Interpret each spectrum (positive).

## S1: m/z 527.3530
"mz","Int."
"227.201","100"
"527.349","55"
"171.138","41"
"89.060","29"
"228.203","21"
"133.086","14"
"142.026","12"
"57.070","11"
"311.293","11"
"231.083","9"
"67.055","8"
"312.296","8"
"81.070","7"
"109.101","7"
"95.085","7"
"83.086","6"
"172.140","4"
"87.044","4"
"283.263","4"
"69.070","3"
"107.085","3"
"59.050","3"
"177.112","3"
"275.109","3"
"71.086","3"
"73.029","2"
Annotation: By mass alone: 171.138 C10H19O2+, 89.060 C4H9O2+, 57.070 C4H9+. Retention time: 8.2 min.

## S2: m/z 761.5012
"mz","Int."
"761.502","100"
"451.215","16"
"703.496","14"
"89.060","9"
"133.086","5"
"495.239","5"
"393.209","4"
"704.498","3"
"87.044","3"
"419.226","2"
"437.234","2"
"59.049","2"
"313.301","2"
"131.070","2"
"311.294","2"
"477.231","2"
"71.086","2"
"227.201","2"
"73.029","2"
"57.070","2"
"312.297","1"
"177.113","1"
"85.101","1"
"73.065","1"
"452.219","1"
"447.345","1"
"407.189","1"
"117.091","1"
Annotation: Peaks explained: 703.496 C36H72NaO11+, 451.215 C18H36NaO11+, 89.060 C4H9O2+. Likely CCCCCCCCCCCCCCCCCC(=O)OCCOCCOCCOCCOCCOCCOCCOCCOCCOCC(=O)O or a close isomer (C38H74O13, [M+Na]+). Retention time: 8.4 min.
Structure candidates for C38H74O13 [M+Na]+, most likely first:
  CCCCCCCCCCCCCCCCCC(=O)OCCOCCOCCOCCOCCOCCOCCOCCOCCOCC(=O)O: 0.75
  something else: 0.25

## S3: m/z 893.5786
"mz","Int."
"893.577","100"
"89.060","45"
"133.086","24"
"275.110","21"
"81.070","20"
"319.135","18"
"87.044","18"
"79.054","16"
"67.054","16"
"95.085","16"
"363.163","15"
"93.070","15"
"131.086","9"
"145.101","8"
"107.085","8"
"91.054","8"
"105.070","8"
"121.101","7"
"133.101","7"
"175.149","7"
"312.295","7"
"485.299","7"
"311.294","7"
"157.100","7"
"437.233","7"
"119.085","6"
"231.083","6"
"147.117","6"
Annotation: [M+Na]+ of C44H86O16; a weak lead is CCCCCCCCCCCCCCCCCC(=O)OCCOCCOCCOCCOCCOCCOCCOCCOCCOCCOCCOCCOCC(=O)O or something close to it. Likely class: Carboxylic acids and derivatives. Another ion of the same compound would help confirm this. Retention time: 8.4 min.

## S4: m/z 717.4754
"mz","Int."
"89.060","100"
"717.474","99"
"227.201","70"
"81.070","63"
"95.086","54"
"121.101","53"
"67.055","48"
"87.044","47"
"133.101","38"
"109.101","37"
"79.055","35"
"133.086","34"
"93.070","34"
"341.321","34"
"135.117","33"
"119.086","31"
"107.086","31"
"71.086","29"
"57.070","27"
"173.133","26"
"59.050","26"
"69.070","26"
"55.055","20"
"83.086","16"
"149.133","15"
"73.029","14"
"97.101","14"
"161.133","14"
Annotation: Ion C36H70NaO12+, likely [M+Na]+ of C36H70O12; structure open. This scan alone may not settle the call. Retention time: 8.3 min.
Structure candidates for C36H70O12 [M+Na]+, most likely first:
  CCCCCCCCCCCCCCCCCC(=O)OCCOCCOCCOCCOCCOCCOCCOCCOCC(=O)O: 0.35
  something else: 0.65

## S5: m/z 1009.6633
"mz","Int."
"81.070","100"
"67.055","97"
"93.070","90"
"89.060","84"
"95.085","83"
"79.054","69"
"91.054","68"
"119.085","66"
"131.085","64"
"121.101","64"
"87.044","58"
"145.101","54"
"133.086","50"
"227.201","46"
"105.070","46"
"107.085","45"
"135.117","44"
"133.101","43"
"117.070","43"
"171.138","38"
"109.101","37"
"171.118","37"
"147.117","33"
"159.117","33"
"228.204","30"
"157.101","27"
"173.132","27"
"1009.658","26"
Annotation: By mass alone: 93.070 C7H9+, 81.070 C6H9+, 67.055 C5H7+. Retention time: 8.3 min.

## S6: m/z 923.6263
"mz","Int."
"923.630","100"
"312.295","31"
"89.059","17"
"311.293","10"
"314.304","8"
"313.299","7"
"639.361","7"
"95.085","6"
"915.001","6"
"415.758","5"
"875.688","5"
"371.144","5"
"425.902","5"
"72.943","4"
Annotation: Tentative composition C46H92NaO16+. This scan alone may not settle the call. Retention time: 8.4 min.

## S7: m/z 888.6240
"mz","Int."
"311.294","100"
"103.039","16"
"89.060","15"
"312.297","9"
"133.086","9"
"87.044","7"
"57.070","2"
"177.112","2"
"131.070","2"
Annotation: Fragment formulas: 311.294 C20H39O2+, 103.039 C4H7O3+, 89.060 C4H9O2+. [M+NH4]+ of C44H86O16; a weak lead is CCCCCCCCCCCCCCCCCC(=O)OCCOCCOCCOCCOCCOCCOCCOCCOCCOCCOCCOCCOCC(=O)O or something close to it. Likely class: Carboxylic acids and derivatives. Retention time: 8.4 min.
Structure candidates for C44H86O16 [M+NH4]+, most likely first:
  CCCCCCCCCCCCCCCCCC(=O)OCCOCCOCCOCCOCCOCCOCCOCCOCCOCCOCCOCCOCC(=O)O: 0.68
  something else: 0.32

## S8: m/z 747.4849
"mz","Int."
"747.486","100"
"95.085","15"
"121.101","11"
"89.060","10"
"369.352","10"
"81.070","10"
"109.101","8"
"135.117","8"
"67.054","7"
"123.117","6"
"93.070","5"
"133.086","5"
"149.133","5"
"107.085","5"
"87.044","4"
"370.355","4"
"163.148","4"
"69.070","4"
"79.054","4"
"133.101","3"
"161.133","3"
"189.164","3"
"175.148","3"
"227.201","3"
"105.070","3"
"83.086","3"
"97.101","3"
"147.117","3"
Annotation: By mass alone: 121.101 C9H13+, 95.085 C7H11+, 89.060 C4H9O2+. Formula candidates: C34H71N2O15+ (score 0.13, explains 100%). Retention time: 8.2 min.

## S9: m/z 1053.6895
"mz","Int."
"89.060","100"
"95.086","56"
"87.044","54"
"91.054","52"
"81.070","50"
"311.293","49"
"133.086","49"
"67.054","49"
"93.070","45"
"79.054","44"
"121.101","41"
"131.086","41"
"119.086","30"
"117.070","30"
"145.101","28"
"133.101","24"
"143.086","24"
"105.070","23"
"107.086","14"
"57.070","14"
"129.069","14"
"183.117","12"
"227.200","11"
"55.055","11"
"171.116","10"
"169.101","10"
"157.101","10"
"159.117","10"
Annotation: Ion C52H102NaO19+, likely [M+Na]+ of C52H102O19; structure open. Another ion of the same compound would help confirm this. Retention time: 8.2 min.

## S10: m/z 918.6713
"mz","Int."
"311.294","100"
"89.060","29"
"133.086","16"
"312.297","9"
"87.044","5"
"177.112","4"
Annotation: Likely CCCCCCCCCCCCCCCCCC(=O)OCCOCCOCCOCCOCCOCCOCCOCCOCCOCCOCCOCCOCCOCCO or a close isomer (C46H92O16, [M+NH4]+). Retention time: 8.4 min.
Structure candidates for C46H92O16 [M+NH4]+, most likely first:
  CCCCCCCCCCCCCCCCCC(=O)OCCOCCOCCOCCOCCOCCOCCOCCOCCOCCOCCOCCOCCOCCO: 0.70
  something else: 0.30

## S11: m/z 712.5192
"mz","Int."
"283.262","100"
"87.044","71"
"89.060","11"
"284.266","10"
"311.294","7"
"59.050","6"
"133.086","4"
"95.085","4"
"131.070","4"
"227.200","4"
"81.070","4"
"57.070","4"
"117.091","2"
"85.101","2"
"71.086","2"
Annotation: Fragments: 283.262 C18H35O2+, 89.060 C4H9O2+, 87.044 C4H7O2+. [M+NH4]+ of C36H70O12; a weak lead is CCCCCCCCCCCCCCCC(=O)OCCOCCOCCOCCOCCOCCOCCOCCOCCOC(C)=O or something close to it. Retention time: 8.3 min.
Structure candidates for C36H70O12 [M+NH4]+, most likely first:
  CCCCCCCCCCCCCCCC(=O)OCCOCCOCCOCCOCCOCCOCCOCCOCCOC(C)=O: 0.39
  CCCCCCCCCCCCCCCC(=O)OCCOCCOCCOCCOCCOCCOCCOCCOCCC(=O)OC: 0.07
  something else: 0.54

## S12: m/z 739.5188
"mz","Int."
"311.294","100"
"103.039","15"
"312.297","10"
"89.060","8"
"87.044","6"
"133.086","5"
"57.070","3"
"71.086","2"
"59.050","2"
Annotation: Likely CCCCCCCCCCCCCCCCCC(=O)OCCOCCOCCOCCOCCOCCOCCOCCOCCOCC(=O)O or a close isomer (C38H74O13, [M+H]+). Likely class: Carboxylic acids and derivatives. Retention time: 8.4 min.
Structure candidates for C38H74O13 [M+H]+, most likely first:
  CCCCCCCCCCCCCCCCCC(=O)OCCOCCOCCOCCOCCOCCOCCOCCOCCOCC(=O)O: 0.74
  something else: 0.26

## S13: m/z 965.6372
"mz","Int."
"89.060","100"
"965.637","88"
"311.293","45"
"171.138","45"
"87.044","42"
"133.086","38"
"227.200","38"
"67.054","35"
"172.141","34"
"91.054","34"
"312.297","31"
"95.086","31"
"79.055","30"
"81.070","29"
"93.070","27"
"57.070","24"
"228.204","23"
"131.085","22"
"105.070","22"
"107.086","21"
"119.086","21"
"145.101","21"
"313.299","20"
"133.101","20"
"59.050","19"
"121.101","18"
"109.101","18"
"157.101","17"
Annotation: By mass alone: 171.138 C10H19O2+, 89.060 C4H9O2+, 87.044 C4H7O2+. Retention time: 8.3 min.

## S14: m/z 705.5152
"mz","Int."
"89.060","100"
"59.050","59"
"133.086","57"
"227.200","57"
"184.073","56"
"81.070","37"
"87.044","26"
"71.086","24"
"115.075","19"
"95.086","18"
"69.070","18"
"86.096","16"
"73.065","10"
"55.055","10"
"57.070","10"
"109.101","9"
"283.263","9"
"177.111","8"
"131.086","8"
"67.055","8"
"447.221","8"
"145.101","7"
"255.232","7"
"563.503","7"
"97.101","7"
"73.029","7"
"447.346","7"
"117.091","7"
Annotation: By mass alone: 89.060 C4H9O2+, 81.070 C6H9+, 59.050 C3H7O+. Retention time: 8.2 min.

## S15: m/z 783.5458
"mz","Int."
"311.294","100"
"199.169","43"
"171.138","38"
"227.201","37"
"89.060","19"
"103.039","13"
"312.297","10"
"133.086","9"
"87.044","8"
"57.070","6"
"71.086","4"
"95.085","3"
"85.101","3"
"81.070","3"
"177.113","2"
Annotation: [M+H]+ of C40H78O14; a weak lead is CCCCCCCCCCCCCCCCCC(=O)OCCOCCOCCOCCOCCOCCOCCOCCOCCOCCOCC(=O)O or something close to it. Retention time: 8.4 min.
Structure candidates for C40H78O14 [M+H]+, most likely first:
  CCCCCCCCCCCCCCCCCC(=O)OCCOCCOCCOCCOCCOCCOCCOCCOCCOCCOCC(=O)O: 0.57
  something else: 0.43

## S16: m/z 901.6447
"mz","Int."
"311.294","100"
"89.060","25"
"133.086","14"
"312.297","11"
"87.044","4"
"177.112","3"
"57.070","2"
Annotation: Tentative composition C46H93O16+. Retention time: 8.4 min.
Structure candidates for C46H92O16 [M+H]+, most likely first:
  CCCCCCCCCCCCCCCCCC(=O)OCCOCCOCCOCCOCCOCCOCCOCCOCCOCCOCCOCCOCCOCCO: 0.49
  something else: 0.51

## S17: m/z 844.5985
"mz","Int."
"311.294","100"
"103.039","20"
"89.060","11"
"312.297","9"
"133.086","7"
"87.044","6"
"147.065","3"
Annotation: Fragments: 311.294 C20H39O2+, 103.039 C4H7O3+. [M+NH4]+ of C42H82O15; a weak lead is CCCCCCCCCCCCCCCCCC(=O)OCCOCCOCCOCCOCCOCCOCCOCCOCCOCCOCCOCC(=O)O or something close to it. Likely class: Carboxylic acids and derivatives. Retention time: 8.4 min.
Structure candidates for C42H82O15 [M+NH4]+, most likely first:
  CCCCCCCCCCCCCCCCCC(=O)OCCOCCOCCOCCOCCOCCOCCOCCOCCOCCOCCOCC(=O)O: 0.69
  something else: 0.31

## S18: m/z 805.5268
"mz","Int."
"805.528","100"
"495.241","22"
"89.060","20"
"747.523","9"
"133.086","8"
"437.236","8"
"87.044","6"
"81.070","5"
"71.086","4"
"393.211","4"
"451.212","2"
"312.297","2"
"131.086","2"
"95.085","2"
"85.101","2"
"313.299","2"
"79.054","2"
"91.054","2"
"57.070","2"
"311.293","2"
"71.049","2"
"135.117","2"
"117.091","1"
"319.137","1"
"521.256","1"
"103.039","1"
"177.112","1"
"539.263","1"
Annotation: [M+Na]+ of C40H78O14; a weak lead is CCCCCCCCCCCCCCCCCC(=O)OCCOCCOCCOCCOCCOCCOCCOCCOCCOCCOCC(=O)O or something close to it. Retention time: 8.4 min.
Structure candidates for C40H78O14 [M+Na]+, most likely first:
  CCCCCCCCCCCCCCCCCC(=O)OCCOCCOCCOCCOCCOCCOCCOCCOCCOCCOCC(=O)O: 0.54
  something else: 0.46

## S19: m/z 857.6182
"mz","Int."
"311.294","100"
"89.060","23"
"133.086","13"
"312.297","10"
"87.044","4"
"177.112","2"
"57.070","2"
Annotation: Assigned ions: 311.294 C20H39O2+, 89.060 C4H9O2+. Tentative composition C44H89O15+. Retention time: 8.4 min.

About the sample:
Sample origin: Homo sapiens
MS platform: Q Exactive
Study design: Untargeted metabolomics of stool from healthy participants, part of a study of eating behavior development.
Extract: ethanol-water (9:1)
Method: C18 RP-UHPLC, Q Exactive, positive mode
Clinical group: healthy
Material: stool
Project: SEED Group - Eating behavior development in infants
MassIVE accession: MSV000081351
